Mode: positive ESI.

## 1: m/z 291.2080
59.0501 (63) C3H7O+, 59.0612 (62) C2H7N2+, 69.0343 (175) C4H5O+, 83.0499 (62) C5H7O+, 87.0448 (73) C4H7O2+, 91.9301 (53), 100.0763 (86) C5H10NO+, 101.0604 (112) C5H9O2+, 102.1280 (47) C6H16N+, 111.0807 (41) C7H11O+, 113.0600 (47) C6H9O2+, 119.0707 (62), 124.1125 (59) C8H14N+, 126.1281 (999) C8H16N+, 127.0161 (105), 127.1312 (54), 142.1229 (675) C8H16NO+, 144.0808 (49) C10H10N+, 158.0727 (122) C11H10O+•, 165.0315 (55), 170.1175 (68) C9H16NO2+, 188.0706 (79), 193.0420 (107), 199.0507 (45), 216.0655 (98), 231.0772 (46), 259.0715 (42), 291.2071 (782) C17H27N2O2+ (precursor)
Assignment: Ion formula probably C17H27N2O2+. (p = 0.53). tR 113 s.
Candidates for C17H26N2O2 [M+H]+, with the chance of each: CCC[N+]1([O-])CCCCC1C(=O)Nc1c(C)cccc1C (in silico) (0.09); 3-Hydroxy Ropivacaine, CCCN1CCCCC1C(=O)Nc1c(C)ccc(O)c1C (0.08); none of these (0.83)

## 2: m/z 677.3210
59.0612 (470) C2H7N2+, 86.0969 (61) C5H12N+, 152.0706 (60) C8H10NO2+, 164.0711 (43) C9H10NO2+, 166.0866 (50) C9H12NO2+, 184.0736 (147), 187.1091 (34), 199.1333 (35), 210.1126 (45) C11H16NO3+, 219.2096 (37), 295.1086 (70) C17H15N2O3+, 297.1249 (134) C17H17N2O3+, 301.1546 (51) C17H21N2O3+, 321.1300 (39), 344.1762 (184) C22H22N3O+, 358.1537 (245) C19H22N2O5+•, 359.1599 (47), 373.1761 (999) C20H25N2O5+, 374.1817 (205), 403.1896 (40), 462.2037 (381) C26H28N3O5+, 463.2077 (54), 494.2285 (375) C27H32N3O6+, 525.2490 (174), 526.2515 (145) C35H32N3O2+, 581.2391 (268), 582.2425 (53), 613.2636 (149)
Assignment: Ion formula probably C36H45N4O9+. (p = 0.74). tR 113 s.

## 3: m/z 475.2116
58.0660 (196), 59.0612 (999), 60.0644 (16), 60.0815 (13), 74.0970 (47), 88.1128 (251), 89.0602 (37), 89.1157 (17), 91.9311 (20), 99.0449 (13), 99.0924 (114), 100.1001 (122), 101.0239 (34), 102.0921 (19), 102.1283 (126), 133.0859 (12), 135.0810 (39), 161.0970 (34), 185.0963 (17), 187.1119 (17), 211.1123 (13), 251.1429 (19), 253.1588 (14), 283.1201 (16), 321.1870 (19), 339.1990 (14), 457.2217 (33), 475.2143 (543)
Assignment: Low-mass fragments fit 102.1283 C6H16N+, 99.0924 C5H11N2+, 88.1128 C5H14N+, 59.0612 C2H7N2+, 58.0660 C3H8N+. No confident formula. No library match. tR 114 s.

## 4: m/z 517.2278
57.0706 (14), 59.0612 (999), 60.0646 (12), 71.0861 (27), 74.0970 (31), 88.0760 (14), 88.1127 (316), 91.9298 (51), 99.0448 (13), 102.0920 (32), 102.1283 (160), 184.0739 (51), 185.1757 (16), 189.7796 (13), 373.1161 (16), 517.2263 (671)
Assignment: Low-mass fragments fit 102.1283 C6H16N+, 88.1127 C5H14N+, 59.0612 C2H7N2+. No confident formula. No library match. tR 114 s.

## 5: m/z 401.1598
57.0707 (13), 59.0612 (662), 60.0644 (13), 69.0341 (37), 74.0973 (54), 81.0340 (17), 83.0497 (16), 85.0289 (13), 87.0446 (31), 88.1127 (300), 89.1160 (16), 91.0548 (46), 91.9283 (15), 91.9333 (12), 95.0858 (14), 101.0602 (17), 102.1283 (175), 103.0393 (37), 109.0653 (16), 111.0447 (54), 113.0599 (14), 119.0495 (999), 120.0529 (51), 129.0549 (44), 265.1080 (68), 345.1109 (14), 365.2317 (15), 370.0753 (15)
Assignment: Likely formula C22H24O7 ([M+H]+, ion C22H25O7+). Some main peaks are unassigned, so the spectrum may be mixed. tR 114 s.

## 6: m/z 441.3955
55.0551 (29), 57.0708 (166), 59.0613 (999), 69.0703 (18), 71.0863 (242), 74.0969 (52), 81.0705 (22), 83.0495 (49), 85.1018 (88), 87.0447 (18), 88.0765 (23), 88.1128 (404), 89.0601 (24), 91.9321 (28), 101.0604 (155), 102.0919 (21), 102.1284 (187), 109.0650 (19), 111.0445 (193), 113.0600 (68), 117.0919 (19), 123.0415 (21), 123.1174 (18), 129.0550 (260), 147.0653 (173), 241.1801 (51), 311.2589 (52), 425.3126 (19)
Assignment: Likely formula C27H52O4 ([M+H]+, ion C27H53O4+). Some main peaks are unassigned, so the spectrum may be mixed. tR 115 s.

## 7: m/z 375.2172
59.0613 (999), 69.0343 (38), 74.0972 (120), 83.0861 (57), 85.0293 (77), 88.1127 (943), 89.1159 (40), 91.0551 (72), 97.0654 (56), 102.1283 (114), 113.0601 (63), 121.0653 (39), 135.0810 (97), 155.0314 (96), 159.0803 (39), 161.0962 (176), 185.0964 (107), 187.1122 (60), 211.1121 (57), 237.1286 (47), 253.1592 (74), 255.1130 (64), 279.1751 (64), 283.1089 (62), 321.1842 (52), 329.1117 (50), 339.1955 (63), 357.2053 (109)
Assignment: Composition C22H31O5+; not identified further. Some main peaks are unassigned, so the spectrum may be mixed. tR 115 s.

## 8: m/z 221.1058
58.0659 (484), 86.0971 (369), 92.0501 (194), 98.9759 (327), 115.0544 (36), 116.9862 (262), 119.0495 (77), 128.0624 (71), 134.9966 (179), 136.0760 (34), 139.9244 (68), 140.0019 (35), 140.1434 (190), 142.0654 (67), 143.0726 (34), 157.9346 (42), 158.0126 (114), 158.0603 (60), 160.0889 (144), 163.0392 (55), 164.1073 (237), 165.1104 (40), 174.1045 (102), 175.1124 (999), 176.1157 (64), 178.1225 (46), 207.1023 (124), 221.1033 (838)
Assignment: Low-mass fragments fit 142.0654 C10H8N+, 140.1434 C9H18N+, 92.0501 C6H6N+, 86.0971 C5H12N+, 58.0659 C3H8N+. Possible markers: 86.0971 (leucine or isoleucine immonium). No confident formula. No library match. tR 115 s.

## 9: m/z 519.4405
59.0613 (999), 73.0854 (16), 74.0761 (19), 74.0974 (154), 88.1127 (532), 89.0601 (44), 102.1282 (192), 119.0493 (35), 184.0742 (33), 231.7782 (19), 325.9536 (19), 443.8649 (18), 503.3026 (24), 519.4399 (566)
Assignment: Ion formula probably C31H60NaO4+. This ion alone may not settle the call. Some main peaks are unassigned, so the spectrum may be mixed. tR 116 s.

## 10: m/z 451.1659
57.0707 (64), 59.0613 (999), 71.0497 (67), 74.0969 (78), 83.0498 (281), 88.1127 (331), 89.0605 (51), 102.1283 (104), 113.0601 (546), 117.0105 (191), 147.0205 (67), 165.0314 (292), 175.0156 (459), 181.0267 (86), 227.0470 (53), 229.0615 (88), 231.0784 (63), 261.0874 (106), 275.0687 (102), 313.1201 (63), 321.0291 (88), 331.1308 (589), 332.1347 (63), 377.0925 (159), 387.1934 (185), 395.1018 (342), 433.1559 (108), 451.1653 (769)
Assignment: Mass differences fit H2O to 433.1559. Low-mass fragments fit 102.1283 C6H16N+, 89.0605 C4H9O2+, 88.1127 C5H14N+, 83.0498 C5H7O+, 74.0969 C4H12N+, 71.0497 C4H7O+, 59.0613 C2H7N2+, 57.0707 C4H9+. No confident formula. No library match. tR 116 s.

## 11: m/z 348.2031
59.0612 (416), 67.0550 (19), 69.0343 (51) C4H5O+, 88.1127 (277), 91.9312 (12), 95.0863 (12), 109.1016 (20), 113.0601 (999) C6H9O2+, 114.0633 (41), 173.1173 (38)
Assignment: Ion formula probably C16H30NO7+. (p = 0.86). tR 116 s.

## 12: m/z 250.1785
58.0659 (18), 59.0500 (184) C3H7O+, 69.0706 (16), 75.0447 (30) C3H7O2+, 80.9482 (30), 86.0972 (219) C5H12N+, 88.0764 (24) C4H10NO+, 91.9317 (25), 95.0861 (16), 98.9845 (66), 105.9634 (30), 117.0912 (18), 118.1230 (187) C6H16NO+, 119.0493 (32), 119.0857 (16), 123.0805 (19), 130.0869 (31) C6H12NO2+, 132.1386 (502) C7H18NO+, 133.1015 (16), 133.1415 (68), 149.0230 (76), 149.9533 (18), 167.9639 (59), 177.1276 (22) C12H17O+, 185.9740 (17), 222.0915 (77), 233.1189 (15), 250.1778 (999) C13H25NNaO2+ (precursor)
Assignment: Ion formula probably C13H25NNaO2+. This ion alone may not settle the call. (p = 0.66). tR 117 s.

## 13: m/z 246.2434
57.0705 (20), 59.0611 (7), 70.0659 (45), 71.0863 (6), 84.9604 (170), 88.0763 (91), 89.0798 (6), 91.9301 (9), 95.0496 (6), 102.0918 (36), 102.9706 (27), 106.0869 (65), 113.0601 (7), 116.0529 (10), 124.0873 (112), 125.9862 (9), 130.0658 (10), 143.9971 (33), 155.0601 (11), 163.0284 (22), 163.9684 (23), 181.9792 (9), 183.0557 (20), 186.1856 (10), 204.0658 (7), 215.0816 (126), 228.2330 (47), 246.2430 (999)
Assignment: Composition C14H32NO2+; not identified further. tR 118 s.

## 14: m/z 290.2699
55.0547 (13), 57.0706 (25) C4H9+, 59.0611 (14), 70.0657 (70) C4H8N+, 71.0863 (14), 74.0970 (15), 77.0159 (56), 81.0704 (12), 83.0496 (40) C5H7O+, 88.0764 (145) C4H10NO+, 88.1126 (51) C5H14N+, 89.0158 (21), 91.0313 (17), 95.0861 (17) C7H11+, 102.0921 (93) C5H12NO+, 102.1283 (134) C6H16N+, 126.1282 (73) C8H16N+, 127.0157 (111), 140.1071 (54) C8H14NO+, 142.0864 (199), 142.1233 (16) C8H16NO+, 165.0314 (60), 227.0815 (17), 228.2326 (376) C14H30NO+, 229.2343 (45), 250.1778 (49), 272.2587 (25) C16H34NO2+, 290.2693 (999) C16H36NO3+ (precursor)
Assignment: [M+H]+ of C16H35NO3; probably 2-[decyl-[2-(2-hydroxyethoxy)ethyl]amino]ethanol, CCCCCCCCCCN(CCO)CCOCCO or a near isomer. (p = 0.73). tR 119 s.
Candidates for C16H35NO3 [M+H]+, with the chance of each: 2-[decyl-[2-(2-hydroxyethoxy)ethyl]amino]ethanol, CCCCCCCCCCN(CCO)CCOCCO (0.73); none of these (0.27)

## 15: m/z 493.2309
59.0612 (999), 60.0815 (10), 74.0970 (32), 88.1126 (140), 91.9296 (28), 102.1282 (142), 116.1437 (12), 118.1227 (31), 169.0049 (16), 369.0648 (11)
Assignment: Low-mass fragments fit 102.1282 C6H16N+, 88.1126 C5H14N+, 59.0612 C2H7N2+. Ranked ion formulas (unconfirmed): C21H38N2O9P+ (score 0.16, explains 90%). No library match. tR 120 s.

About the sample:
MS platform: Q-Exactive
Preparation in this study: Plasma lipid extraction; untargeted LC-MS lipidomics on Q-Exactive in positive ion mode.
Run details: run type: pooled QC
Study: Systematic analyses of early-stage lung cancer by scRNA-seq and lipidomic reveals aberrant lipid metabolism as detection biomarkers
